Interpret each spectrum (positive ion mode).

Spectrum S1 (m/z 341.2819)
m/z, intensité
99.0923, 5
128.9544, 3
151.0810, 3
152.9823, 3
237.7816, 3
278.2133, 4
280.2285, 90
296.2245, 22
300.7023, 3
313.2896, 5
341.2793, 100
Precursor loses C2H7N to 296.2245. Fragments with one fitting formula: 99.0923 C5H11N2+. Formula candidates: C19H37N2O3+ (47% of fragment height). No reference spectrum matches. Observed at 3.4 min.

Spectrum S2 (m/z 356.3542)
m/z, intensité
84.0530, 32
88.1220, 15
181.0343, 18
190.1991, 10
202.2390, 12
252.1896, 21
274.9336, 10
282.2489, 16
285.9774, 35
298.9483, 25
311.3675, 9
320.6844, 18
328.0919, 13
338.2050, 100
Ion formula probably C22H46NO2+. Some main peaks are unassigned, so the spectrum may be mixed. Observed at 3.5 min.

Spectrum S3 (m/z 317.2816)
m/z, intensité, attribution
102.0920, 4, C5H12NO+
119.1186, 7, C5H15N2O+ loss of C12H22O2
238.2175, 7, C15H28NO+ loss of C2H9NO2
256.2287, 100, C15H30NO2+ loss of C2H7NO
299.2711, 6, C17H35N2O2+ loss of H2O
317.2816, 12, precursor
Likely formula C17H36N2O3 ([M+H]+, ion C17H37N2O3+). Confidence 0.85. Observed at 3.6 min.
Possible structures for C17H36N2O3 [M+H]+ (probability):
- O=C(CCCCCCCCCCCO)NCCCNCCO (in silico): 0.08
- CCCCCCCCCC(O)CC(=O)NCCCNCCO (in silico): 0.07
- something else: 0.85

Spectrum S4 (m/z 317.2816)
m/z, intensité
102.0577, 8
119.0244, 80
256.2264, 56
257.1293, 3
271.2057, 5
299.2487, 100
Composition C17H37N2O3+; not identified further. This scan alone may not settle the call. Observed at 3.6 min.

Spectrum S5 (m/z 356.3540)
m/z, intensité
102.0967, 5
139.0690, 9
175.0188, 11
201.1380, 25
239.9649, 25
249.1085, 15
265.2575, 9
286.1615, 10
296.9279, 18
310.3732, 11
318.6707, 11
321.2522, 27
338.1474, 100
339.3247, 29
Composition C22H46NO2+; not identified further. Some main peaks are unassigned, so the spectrum may be mixed. Observed at 3.6 min.

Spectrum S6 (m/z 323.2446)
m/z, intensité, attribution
126.0260, 6, 
129.1286, 11, C8H17O+ loss of C8H18O5
133.0866, 100, C6H13O3+ loss of C10H22O3
164.9227, 12, 
169.8083, 6, 
173.1397, 6, 
173.1548, 6, C10H21O2+ loss of C6H14O4
177.1139, 13, C8H17O4+ loss of C8H18O2
206.1948, 6, 
224.1216, 6, 
233.8491, 6, 
239.1511, 11, 
241.2356, 7, 
Ion formula probably C16H35O6+. This ion alone may not settle the call. Confidence 0.62. Observed at 3.7 min.

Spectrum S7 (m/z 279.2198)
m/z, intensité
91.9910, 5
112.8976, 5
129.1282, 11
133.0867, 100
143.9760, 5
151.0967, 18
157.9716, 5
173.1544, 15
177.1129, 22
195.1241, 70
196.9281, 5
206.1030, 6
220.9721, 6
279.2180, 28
Fragments with one fitting formula: 129.1282 C8H17O+. Formula: undetermined. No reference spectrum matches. Observed at 3.7 min.

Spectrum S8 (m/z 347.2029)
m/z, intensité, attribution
120.0814, 100, C8H10N+ (piece *c1ccc(N(C)C)cc1)
148.0877, 46, C8H10N3+ (piece *N=Nc1ccc(N(C)C)cc1)
286.2650, 4, 
347.2022, 13, precursor
[M]+ of C17H27N6S, probably CC(C)N(c1n[n+](C)c(N=Nc2ccc(N(C)C)cc2)s1)C(C)C. Confidence 0.83. Observed at 3.7 min.
Possible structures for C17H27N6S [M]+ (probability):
- CC(C)N(c1n[n+](C)c(N=Nc2ccc(N(C)C)cc2)s1)C(C)C: 0.83
- something else: 0.17

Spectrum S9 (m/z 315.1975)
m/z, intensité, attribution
95.8558, 2, 
105.9139, 3, 
186.0923, 2, 
187.1127, 51, C13H15O+ loss of C7H12O2
199.1134, 2, 
201.8943, 2, 
227.1468, 2, 
228.9711, 2, 
254.2124, 25, 
266.2514, 3, 
269.1916, 10, C19H25O+ loss of CH2O2
284.2585, 3, 
290.9310, 2, 
315.1969, 100, precursor
Ion formula probably C20H27O3+. This scan alone may not settle the call. Confidence 0.69. Observed at 3.8 min.
Possible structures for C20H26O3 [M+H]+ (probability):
- CC(C)c1ccc2c(c1)C(=O)CC1C(C)(C(=O)O)CCCC21C: 0.10
- something else: 0.90

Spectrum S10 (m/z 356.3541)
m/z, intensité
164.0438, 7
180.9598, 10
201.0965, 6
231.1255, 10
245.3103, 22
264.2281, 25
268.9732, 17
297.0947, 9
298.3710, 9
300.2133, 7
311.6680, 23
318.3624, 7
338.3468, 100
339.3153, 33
Ion formula probably C22H46NO2+. Observed at 3.8 min.

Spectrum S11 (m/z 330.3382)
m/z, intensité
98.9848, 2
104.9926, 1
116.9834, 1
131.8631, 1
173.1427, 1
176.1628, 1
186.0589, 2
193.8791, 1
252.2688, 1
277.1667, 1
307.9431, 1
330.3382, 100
Ion formula probably C20H44NO2+. Observed at 3.8 min.

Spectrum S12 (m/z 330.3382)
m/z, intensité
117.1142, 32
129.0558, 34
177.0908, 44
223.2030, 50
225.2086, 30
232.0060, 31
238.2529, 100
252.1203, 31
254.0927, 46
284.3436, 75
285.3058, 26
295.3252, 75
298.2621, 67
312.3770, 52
Ion formula probably C20H44NO2+. Some main peaks are unassigned, so the spectrum may be mixed. Observed at 3.8 min.

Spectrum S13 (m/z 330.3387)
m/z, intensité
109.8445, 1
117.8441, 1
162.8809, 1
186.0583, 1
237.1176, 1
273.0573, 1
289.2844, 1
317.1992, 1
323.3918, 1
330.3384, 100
Ion formula probably C20H44NO2+. This scan alone may not settle the call. Observed at 4.1 min.

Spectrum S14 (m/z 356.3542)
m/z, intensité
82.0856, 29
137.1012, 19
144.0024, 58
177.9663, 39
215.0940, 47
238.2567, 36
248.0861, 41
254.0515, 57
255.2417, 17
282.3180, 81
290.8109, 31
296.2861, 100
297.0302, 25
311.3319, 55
Ion formula probably C22H46NO2+. Some main peaks are unassigned, so the spectrum may be mixed. Observed at 4.2 min.

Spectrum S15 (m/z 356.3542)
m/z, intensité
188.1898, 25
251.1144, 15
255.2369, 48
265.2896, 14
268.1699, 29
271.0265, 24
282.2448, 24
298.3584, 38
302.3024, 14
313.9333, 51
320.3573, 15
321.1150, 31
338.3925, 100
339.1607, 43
Ion formula probably C22H46NO2+. Some main peaks are unassigned, so the spectrum may be mixed. Observed at 4.4 min.

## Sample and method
Organism: Homo sapiens
Instrument: LTQ Orbitrap Velos
Preparation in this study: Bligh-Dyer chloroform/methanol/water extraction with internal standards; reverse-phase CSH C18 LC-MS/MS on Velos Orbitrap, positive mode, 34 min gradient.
Run details: treatment: viral protein orf8 plasmid; strain: HEK293T; time: 48 h; material: cells
Study: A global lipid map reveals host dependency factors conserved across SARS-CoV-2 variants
